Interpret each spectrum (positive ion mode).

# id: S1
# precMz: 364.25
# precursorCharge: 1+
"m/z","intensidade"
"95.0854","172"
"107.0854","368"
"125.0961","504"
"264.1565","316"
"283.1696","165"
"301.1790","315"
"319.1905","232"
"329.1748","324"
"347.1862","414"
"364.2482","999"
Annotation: Low-mass fragments fit 107.0854 C8H11+, 95.0854 C7H11+. No formula scored well. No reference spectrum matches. tR 8.3 min.

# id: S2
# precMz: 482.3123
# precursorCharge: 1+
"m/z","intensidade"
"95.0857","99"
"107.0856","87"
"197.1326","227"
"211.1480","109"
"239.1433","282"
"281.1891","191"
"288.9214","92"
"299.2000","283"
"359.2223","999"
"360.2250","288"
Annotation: Low-mass fragments fit 107.0856 C8H11+, 95.0857 C7H11+. No formula scored well. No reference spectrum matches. tR 8.3 min.

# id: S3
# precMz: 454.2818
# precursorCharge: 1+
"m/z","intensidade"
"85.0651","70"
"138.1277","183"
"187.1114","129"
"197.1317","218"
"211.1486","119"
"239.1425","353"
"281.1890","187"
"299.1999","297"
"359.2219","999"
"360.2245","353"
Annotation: Low-mass fragments fit 138.1277 C9H16N+, 85.0651 C5H9O+. No formula scored well. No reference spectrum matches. tR 8.3 min.

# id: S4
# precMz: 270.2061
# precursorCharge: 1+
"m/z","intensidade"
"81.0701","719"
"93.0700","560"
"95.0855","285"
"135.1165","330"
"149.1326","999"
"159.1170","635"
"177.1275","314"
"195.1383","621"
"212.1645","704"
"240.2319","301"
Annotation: Low-mass fragments fit 149.1326 C11H17+, 135.1165 C10H15+, 95.0855 C7H11+, 93.0700 C7H9+, 81.0701 C6H9+. No formula scored well. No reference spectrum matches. tR 8.3 min.

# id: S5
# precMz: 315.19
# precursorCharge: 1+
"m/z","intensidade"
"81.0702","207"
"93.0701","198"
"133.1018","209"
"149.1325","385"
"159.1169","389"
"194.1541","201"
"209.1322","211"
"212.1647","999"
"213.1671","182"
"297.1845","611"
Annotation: Low-mass fragments fit 159.1169 C12H15+, 149.1325 C11H17+, 133.1018 C10H13+, 93.0701 C7H9+, 81.0702 C6H9+. No formula scored well. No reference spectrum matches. tR 8.4 min.

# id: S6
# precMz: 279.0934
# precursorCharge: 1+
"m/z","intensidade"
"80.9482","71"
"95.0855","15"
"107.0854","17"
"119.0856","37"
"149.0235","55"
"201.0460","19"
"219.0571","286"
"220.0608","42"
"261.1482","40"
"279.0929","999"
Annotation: Low-mass fragments fit 95.0855 C7H11+. No formula scored well. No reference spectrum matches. tR 8.4 min.

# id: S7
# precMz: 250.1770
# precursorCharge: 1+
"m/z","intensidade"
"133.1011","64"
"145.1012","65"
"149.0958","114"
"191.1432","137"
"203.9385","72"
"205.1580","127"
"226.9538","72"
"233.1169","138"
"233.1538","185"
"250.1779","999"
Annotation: No formula scored well. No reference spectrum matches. tR 8.4 min.

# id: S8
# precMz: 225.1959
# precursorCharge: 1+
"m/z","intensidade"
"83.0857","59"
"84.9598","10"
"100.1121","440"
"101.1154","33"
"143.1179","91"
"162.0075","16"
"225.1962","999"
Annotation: Low-mass fragments fit 100.1121 C6H14N+, 83.0857 C6H11+. No formula scored well. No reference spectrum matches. tR 8.4 min.

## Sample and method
Source given for the study: environmental samples
Acquired on: Q Exactive
Preparation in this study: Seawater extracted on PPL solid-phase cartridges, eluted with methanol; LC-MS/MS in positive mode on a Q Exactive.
Extract: PPL solid-phase extraction
Material: seawater dissolved organic matter
Method: positive mode
Project: Marine DOM Hawaii K-Bay Survey
Keywords: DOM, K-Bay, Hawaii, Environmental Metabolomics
